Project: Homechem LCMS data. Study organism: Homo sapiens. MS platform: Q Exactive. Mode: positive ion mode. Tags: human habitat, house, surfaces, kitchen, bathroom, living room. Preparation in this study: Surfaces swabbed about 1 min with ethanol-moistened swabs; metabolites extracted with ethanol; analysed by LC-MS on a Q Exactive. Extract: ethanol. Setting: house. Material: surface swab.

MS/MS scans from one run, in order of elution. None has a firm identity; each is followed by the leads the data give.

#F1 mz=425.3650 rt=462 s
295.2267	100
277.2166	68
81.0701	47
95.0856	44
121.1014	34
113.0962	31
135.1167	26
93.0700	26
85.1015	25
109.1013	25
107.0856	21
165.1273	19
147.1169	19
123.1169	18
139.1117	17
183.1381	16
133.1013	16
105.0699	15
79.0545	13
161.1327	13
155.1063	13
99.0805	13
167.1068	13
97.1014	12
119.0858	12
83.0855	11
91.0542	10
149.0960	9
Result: Fragments with one fitting formula: 165.1273 C11H17O+, 161.1327 C12H17+, 149.0960 C10H13O+, 147.1169 C11H15+, 139.1117 C9H15O+, 135.1167 C10H15+, 133.1013 C10H13+, 123.1169 C9H15+, 119.0858 C9H11+, 113.0962 C7H13O+, 109.1013 C8H13+, 107.0856 C8H11+, 105.0699 C8H9+, 99.0805 C6H11O+, 97.1014 C7H13+, 95.0856 C7H11+, 93.0700 C7H9+, 91.0542 C7H7+, 85.1015 C6H13+, 83.0855 C6H11+, 81.0701 C6H9+, 79.0545 C6H7+.

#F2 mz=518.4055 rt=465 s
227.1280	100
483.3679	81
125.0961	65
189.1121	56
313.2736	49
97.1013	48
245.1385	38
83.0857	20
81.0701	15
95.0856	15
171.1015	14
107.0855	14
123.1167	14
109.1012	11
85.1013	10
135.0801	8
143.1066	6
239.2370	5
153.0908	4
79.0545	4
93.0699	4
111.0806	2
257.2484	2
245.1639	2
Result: Best ion formula, uncertain: C28H56NO7+.
Peak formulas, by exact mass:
- m/z 79.0545 C6H7+
- m/z 81.0701 C6H9+
- m/z 83.0857 C6H11+
- m/z 85.1013 C6H13+
- m/z 95.0856 C7H11+
- m/z 97.1013 C7H13+
- m/z 107.0855 C8H11+
- m/z 109.1012 C8H13+
- m/z 123.1167 C9H15+
- m/z 135.0801 C9H11O+
- m/z 143.1066 C8H15O2+
- m/z 153.0908 C9H13O2+
- m/z 171.1015 C9H15O3+
- m/z 189.1121 C9H17O4+
- m/z 227.1280 C12H19O4+
- m/z 239.2370 C16H31O+
- m/z 245.1385 C12H21O5+
- m/z 313.2736 C19H37O3+
- m/z 483.3679 C28H51O6+ loss of H2O + NH3

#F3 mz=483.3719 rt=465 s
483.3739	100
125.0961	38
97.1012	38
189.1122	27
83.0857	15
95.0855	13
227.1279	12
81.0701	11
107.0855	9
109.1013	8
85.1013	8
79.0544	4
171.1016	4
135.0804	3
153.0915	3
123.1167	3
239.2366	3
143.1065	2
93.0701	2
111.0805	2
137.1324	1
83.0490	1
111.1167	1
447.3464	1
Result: Fragments with one fitting formula: 171.1016 C9H15O3+, 153.0915 C9H13O2+, 135.0804 C9H11O+, 123.1167 C9H15+, 109.1013 C8H13+, 107.0855 C8H11+, 97.1012 C7H13+, 95.0855 C7H11+, 93.0701 C7H9+, 85.1013 C6H13+, 83.0857 C6H11+, 81.0701 C6H9+, 79.0544 C6H7+.

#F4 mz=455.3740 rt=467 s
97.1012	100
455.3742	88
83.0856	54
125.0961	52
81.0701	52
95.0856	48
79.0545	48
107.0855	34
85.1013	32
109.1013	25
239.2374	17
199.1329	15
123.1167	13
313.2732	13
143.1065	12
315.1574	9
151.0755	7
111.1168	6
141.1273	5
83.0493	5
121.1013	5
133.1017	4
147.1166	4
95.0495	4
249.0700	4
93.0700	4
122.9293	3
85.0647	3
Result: Best ion formula, uncertain: C27H51O5+. Another ion of the same compound would help confirm this.
Peak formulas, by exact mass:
- m/z 79.0545 C6H7+
- m/z 81.0701 C6H9+
- m/z 83.0493 C5H7O+
- m/z 83.0856 C6H11+
- m/z 85.1013 C6H13+
- m/z 95.0856 C7H11+
- m/z 97.1012 C7H13+
- m/z 107.0855 C8H11+
- m/z 109.1013 C8H13+
- m/z 111.1168 C8H15+
- m/z 123.1167 C9H15+
- m/z 133.1017 C10H13+
- m/z 141.1273 C9H17O+
- m/z 143.1065 C8H15O2+
- m/z 147.1166 C11H15+
- m/z 151.0755 C9H11O2+
- m/z 199.1329 C11H19O3+
- m/z 239.2374 C16H31O+
- m/z 313.2732 C19H37O3+
- m/z 455.3742 C27H51O5+ precursor

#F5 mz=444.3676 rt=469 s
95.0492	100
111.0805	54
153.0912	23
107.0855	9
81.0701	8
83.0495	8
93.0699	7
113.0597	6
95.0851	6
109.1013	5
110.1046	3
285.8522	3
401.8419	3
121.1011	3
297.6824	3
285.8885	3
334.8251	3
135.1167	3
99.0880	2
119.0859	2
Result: Best ion formula, uncertain: C23H51NNaO5+. Another ion of the same compound would help confirm this.
Peak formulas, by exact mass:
- m/z 81.0701 C6H9+
- m/z 83.0495 C5H7O+
- m/z 93.0699 C7H9+
- m/z 95.0492 C6H7O+
- m/z 95.0851 C7H11+
- m/z 107.0855 C8H11+
- m/z 109.1013 C8H13+
- m/z 111.0805 C7H11O+
- m/z 113.0597 C6H9O2+
- m/z 153.0912 C9H13O2+

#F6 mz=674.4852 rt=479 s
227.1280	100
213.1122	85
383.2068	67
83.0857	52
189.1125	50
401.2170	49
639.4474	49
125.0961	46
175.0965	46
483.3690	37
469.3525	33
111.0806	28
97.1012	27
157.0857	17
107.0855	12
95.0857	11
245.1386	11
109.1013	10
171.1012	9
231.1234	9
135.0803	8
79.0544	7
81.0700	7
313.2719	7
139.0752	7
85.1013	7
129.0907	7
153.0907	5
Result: Best ion formula, uncertain: C36H68NO10+.
Peak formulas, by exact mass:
- m/z 79.0544 C6H7+
- m/z 81.0700 C6H9+
- m/z 83.0857 C6H11+
- m/z 85.1013 C6H13+
- m/z 95.0857 C7H11+
- m/z 97.1012 C7H13+
- m/z 107.0855 C8H11+
- m/z 109.1013 C8H13+
- m/z 111.0806 C7H11O+
- m/z 129.0907 C7H13O2+
- m/z 135.0803 C9H11O+
- m/z 139.0752 C8H11O2+
- m/z 153.0907 C9H13O2+
- m/z 157.0857 C8H13O3+
- m/z 171.1012 C9H15O3+
- m/z 175.0965 C8H15O4+
- m/z 189.1125 C9H17O4+
- m/z 213.1122 C11H17O4+
- m/z 227.1280 C12H19O4+
- m/z 231.1234 C11H19O5+
- m/z 245.1386 C12H21O5+
- m/z 401.2170 C20H33O8+
- m/z 469.3525 C27H49O6+
- m/z 483.3690 C28H51O6+
- m/z 639.4474 C36H63O9+ loss of H2O + NH3

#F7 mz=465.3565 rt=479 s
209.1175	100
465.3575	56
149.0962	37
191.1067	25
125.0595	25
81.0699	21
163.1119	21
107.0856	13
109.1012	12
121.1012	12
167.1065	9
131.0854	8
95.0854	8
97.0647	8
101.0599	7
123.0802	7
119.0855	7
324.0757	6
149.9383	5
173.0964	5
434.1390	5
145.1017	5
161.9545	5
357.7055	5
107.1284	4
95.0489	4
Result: C28H49O5+; most likely C28H48O5 as [M+H]+. No structure assigned. A better scan would help confirm this.
Peak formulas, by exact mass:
- m/z 81.0699 C6H9+
- m/z 95.0489 C6H7O+
- m/z 95.0854 C7H11+
- m/z 97.0647 C6H9O+
- m/z 101.0599 C5H9O2+
- m/z 107.0856 C8H11+
- m/z 109.1012 C8H13+
- m/z 119.0855 C9H11+
- m/z 123.0802 C8H11O+
- m/z 125.0595 C7H9O2+
- m/z 131.0854 C10H11+
- m/z 145.1017 C11H13+
- m/z 149.0962 C10H13O+
- m/z 163.1119 C11H15O+
- m/z 167.1065 C10H15O2+
- m/z 173.0964 C12H13O+
- m/z 191.1067 C12H15O2+
- m/z 209.1175 C12H17O3+
- m/z 465.3575 C28H49O5+ precursor

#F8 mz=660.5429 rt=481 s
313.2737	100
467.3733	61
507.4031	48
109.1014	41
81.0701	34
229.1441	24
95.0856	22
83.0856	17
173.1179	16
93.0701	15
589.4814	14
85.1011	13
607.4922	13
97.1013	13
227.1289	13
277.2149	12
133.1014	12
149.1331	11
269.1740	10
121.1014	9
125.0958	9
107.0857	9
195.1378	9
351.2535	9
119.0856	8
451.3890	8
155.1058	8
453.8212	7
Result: Best ion formula, uncertain: C37H74NO8+. Another ion of the same compound would help confirm this.
Peak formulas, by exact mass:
- m/z 81.0701 C6H9+
- m/z 83.0856 C6H11+
- m/z 85.1011 C6H13+
- m/z 93.0701 C7H9+
- m/z 95.0856 C7H11+
- m/z 97.1013 C7H13+
- m/z 107.0857 C8H11+
- m/z 109.1014 C8H13+
- m/z 119.0856 C9H11+
- m/z 133.1014 C10H13+
- m/z 149.1331 C11H17+
- m/z 155.1058 C9H15O2+
- m/z 173.1179 C9H17O3+
- m/z 195.1378 C12H19O2+
- m/z 229.1441 C12H21O4+
- m/z 269.1740 C15H25O4+
- m/z 313.2737 C19H37O3+
- m/z 351.2535 C21H35O4+
- m/z 589.4814 C37H65O5+ loss of H9NO3
- m/z 607.4922 C37H67O6+ loss of 2 H2O + NH3

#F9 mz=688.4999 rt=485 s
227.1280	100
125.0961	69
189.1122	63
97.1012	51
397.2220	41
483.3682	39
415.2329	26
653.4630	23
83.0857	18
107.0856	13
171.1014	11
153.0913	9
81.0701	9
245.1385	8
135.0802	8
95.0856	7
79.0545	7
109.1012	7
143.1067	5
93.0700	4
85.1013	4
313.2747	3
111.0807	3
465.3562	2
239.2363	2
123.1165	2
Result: Best ion formula, uncertain: C37H70NO10+.
Peak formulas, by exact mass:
- m/z 79.0545 C6H7+
- m/z 81.0701 C6H9+
- m/z 83.0857 C6H11+
- m/z 93.0700 C7H9+
- m/z 95.0856 C7H11+
- m/z 97.1012 C7H13+
- m/z 107.0856 C8H11+
- m/z 109.1012 C8H13+
- m/z 135.0802 C9H11O+
- m/z 143.1067 C8H15O2+
- m/z 153.0913 C9H13O2+
- m/z 171.1014 C9H15O3+
- m/z 189.1122 C9H17O4+
- m/z 227.1280 C12H19O4+
- m/z 245.1385 C12H21O5+
- m/z 415.2329 C21H35O8+
- m/z 483.3682 C28H51O6+
- m/z 653.4630 C37H65O9+ loss of H2O + NH3

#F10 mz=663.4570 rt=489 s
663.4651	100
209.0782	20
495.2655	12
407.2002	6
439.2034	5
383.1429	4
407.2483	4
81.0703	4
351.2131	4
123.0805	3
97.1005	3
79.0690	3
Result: Fragments with one fitting formula: 123.0805 C8H11O+, 97.1005 C7H13+, 81.0703 C6H9+.

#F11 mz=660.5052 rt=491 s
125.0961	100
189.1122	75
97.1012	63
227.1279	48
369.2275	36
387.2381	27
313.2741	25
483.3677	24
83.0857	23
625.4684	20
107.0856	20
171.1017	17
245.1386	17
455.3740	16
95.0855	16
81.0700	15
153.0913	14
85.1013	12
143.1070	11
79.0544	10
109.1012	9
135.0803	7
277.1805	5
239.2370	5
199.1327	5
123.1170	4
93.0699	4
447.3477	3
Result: Best ion formula, uncertain: C36H70NO9+.
Peak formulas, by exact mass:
- m/z 79.0544 C6H7+
- m/z 81.0700 C6H9+
- m/z 83.0857 C6H11+
- m/z 85.1013 C6H13+
- m/z 93.0699 C7H9+
- m/z 95.0855 C7H11+
- m/z 97.1012 C7H13+
- m/z 107.0856 C8H11+
- m/z 109.1012 C8H13+
- m/z 123.1170 C9H15+
- m/z 135.0803 C9H11O+
- m/z 143.1070 C8H15O2+
- m/z 153.0913 C9H13O2+
- m/z 171.1017 C9H15O3+
- m/z 189.1122 C9H17O4+
- m/z 199.1327 C11H19O3+
- m/z 227.1279 C12H19O4+
- m/z 239.2370 C16H31O+
- m/z 245.1386 C12H21O5+
- m/z 277.1805 C17H25O3+
- m/z 313.2741 C19H37O3+
- m/z 387.2381 C20H35O7+
- m/z 455.3740 C27H51O5+
- m/z 483.3677 C28H51O6+
- m/z 625.4684 C36H65O8+ loss of H2O + NH3

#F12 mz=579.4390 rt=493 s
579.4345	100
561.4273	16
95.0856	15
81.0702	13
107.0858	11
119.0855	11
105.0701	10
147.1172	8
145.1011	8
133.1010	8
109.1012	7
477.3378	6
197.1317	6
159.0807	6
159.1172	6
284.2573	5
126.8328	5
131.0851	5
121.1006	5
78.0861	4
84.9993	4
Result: Losses from the precursor: H2O to 561.4273. Fragments with one fitting formula: 159.1172 C12H15+, 147.1172 C11H15+, 145.1011 C11H13+, 133.1010 C10H13+, 131.0851 C10H11+, 119.0855 C9H11+, 109.1012 C8H13+, 107.0858 C8H11+, 105.0701 C8H9+, 95.0856 C7H11+, 81.0702 C6H9+. Tentative formulas, best first: C33H59N2O6+ (score 0.38, explains 84%); C36H60NaO4+ (score 0.21, explains 80%).

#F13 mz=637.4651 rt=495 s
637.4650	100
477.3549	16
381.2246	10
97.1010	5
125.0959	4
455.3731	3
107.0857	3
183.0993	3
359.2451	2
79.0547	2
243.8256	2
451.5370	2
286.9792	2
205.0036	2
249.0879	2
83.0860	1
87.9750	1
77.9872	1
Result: Best ion formula, uncertain: C35H66NaO8+.
Peak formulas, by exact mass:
- m/z 79.0547 C6H7+
- m/z 83.0860 C6H11+
- m/z 97.1010 C7H13+
- m/z 107.0857 C8H11+
- m/z 183.0993 C8H16NaO3+
- m/z 381.2246 C19H34NaO6+
- m/z 455.3731 C27H51O5+
- m/z 477.3549 C27H50NaO5+
- m/z 637.4650 C35H66NaO8+ precursor

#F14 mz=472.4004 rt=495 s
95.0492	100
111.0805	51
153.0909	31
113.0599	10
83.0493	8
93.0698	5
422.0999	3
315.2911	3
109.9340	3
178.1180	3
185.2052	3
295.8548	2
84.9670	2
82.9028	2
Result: Tentative formulas, best first: C27H54NO5+ (score 0.85, explains 71%). Assuming C27H54NO5+: fragments: 153.0909 C9H13O2+, 113.0599 C6H9O2+, 111.0805 C7H11O+, 95.0492 C6H7O+, 93.0698 C7H9+, 83.0493 C5H7O+.

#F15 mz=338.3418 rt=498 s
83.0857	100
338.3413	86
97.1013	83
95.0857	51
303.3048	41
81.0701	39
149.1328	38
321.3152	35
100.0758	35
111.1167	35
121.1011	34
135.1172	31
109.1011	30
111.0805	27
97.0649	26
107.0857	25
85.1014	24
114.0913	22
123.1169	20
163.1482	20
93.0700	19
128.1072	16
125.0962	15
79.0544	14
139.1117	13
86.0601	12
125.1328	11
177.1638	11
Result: C22H44NO+; most likely C22H43NO as [M+H]+. No structure assigned. Likely class: Fatty Acyls.
Peak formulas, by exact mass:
- m/z 79.0544 C6H7+
- m/z 81.0701 C6H9+
- m/z 83.0857 C6H11+
- m/z 85.1014 C6H13+
- m/z 86.0601 C4H8NO+
- m/z 93.0700 C7H9+
- m/z 95.0857 C7H11+
- m/z 97.0649 C6H9O+
- m/z 97.1013 C7H13+
- m/z 100.0758 C5H10NO+
- m/z 107.0857 C8H11+
- m/z 109.1011 C8H13+
- m/z 111.0805 C7H11O+
- m/z 111.1167 C8H15+
- m/z 114.0913 C6H12NO+
- m/z 123.1169 C9H15+
- m/z 125.1328 C9H17+
- m/z 128.1072 C7H14NO+
- m/z 135.1172 C10H15+
- m/z 139.1117 C9H15O+
- m/z 149.1328 C11H17+
- m/z 163.1482 C12H19+
- m/z 177.1638 C13H21+
- m/z 303.3048 C22H39+ loss of H2O + NH3
- m/z 321.3152 C22H41O+ loss of NH3
- m/z 338.3413 C22H44NO+ precursor

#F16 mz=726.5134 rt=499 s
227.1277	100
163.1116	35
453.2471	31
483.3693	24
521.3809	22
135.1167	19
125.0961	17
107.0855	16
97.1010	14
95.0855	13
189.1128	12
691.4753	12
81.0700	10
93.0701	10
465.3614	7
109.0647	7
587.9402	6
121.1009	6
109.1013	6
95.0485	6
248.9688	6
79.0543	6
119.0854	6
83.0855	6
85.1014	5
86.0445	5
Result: C40H72NO10+; most likely C40H68O10 as [M+NH4]+. No structure assigned.
Peak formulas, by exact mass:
- m/z 79.0543 C6H7+
- m/z 81.0700 C6H9+
- m/z 83.0855 C6H11+
- m/z 85.1014 C6H13+
- m/z 93.0701 C7H9+
- m/z 95.0485 C6H7O+
- m/z 95.0855 C7H11+
- m/z 97.1010 C7H13+
- m/z 107.0855 C8H11+
- m/z 109.0647 C7H9O+
- m/z 109.1013 C8H13+
- m/z 119.0854 C9H11+
- m/z 135.1167 C10H15+
- m/z 163.1116 C11H15O+
- m/z 189.1128 C9H17O4+
- m/z 227.1277 C12H19O4+
- m/z 453.2471 C24H37O8+
- m/z 483.3693 C28H51O6+
- m/z 691.4753 C40H67O9+ loss of H2O + NH3

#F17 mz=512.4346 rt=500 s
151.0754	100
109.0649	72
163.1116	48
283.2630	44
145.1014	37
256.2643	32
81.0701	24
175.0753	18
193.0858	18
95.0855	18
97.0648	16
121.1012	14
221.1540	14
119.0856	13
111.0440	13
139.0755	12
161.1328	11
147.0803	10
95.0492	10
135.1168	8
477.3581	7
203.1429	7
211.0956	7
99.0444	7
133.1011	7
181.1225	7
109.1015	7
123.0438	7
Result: Fragments with one fitting formula: 161.1328 C12H17+, 145.1014 C11H13+, 135.1168 C10H15+, 133.1011 C10H13+, 119.0856 C9H11+, 111.0440 C6H7O2+, 109.1015 C8H13+, 109.0649 C7H9O+, 99.0444 C5H7O2+, 97.0648 C6H9O+, 95.0855 C7H11+, 95.0492 C6H7O+, 81.0701 C6H9+.

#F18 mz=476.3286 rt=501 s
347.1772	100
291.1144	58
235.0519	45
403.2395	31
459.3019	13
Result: [M+NH4]+ of C28H43O3P; best candidate, uncertain: bis(2,4-ditert-butylphenyl) hydrogen phosphite, CC(C)(C)c1ccc(OP(O)Oc2ccc(C(C)(C)C)cc2C(C)(C)C)c(C(C)(C)C)c1. Likely class: Benzene and substituted derivatives.
Chance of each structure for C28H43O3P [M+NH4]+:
- bis(2,4-ditert-butylphenyl) hydrogen phosphite, CC(C)(C)c1ccc(OP(O)Oc2ccc(C(C)(C)C)cc2C(C)(C)C)c(C(C)(C)C)c1, p=0.57
- not listed, p=0.43
Peak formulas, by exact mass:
- m/z 235.0519 C12H12O3P+
- m/z 291.1144 C16H20O3P+
- m/z 347.1772 C20H28O3P+
- m/z 403.2395 C24H36O3P+ loss of C4H11N
- m/z 459.3019 C28H44O3P+ loss of NH3

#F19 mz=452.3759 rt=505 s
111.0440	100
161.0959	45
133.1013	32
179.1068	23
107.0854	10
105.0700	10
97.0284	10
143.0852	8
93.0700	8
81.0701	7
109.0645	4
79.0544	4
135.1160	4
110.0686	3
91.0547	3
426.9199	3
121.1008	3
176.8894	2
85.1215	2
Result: Best ion formula, uncertain: C27H50NO4+.
Peak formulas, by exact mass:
- m/z 81.0701 C6H9+
- m/z 93.0700 C7H9+
- m/z 97.0284 C5H5O2+
- m/z 105.0700 C8H9+
- m/z 107.0854 C8H11+
- m/z 109.0645 C7H9O+
- m/z 111.0440 C6H7O2+
- m/z 133.1013 C10H13+
- m/z 143.0852 C11H11+
- m/z 161.0959 C11H13O+
- m/z 179.1068 C11H15O2+
